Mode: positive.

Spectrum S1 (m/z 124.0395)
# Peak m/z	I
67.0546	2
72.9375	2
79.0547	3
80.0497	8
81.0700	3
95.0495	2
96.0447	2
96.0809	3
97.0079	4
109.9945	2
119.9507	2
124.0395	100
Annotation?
[M+H]+ of C6H5NO2; best candidate, uncertain: nicotinic acid, O=C(O)c1cccnc1. RT 107 s.

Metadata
Sample origin: Mus musculus
Instrument: Q Exactive
Latitude and longitude as deposited: 40.10 N, 107.25 W
Material: feces
Time: day 62
Setting: chronic disruption of rhythms
Treatment: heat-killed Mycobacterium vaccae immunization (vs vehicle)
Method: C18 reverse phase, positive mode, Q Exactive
Strain: C57BL/6N
Social defeat: SHC
Dataset: ONR Primary - Stool
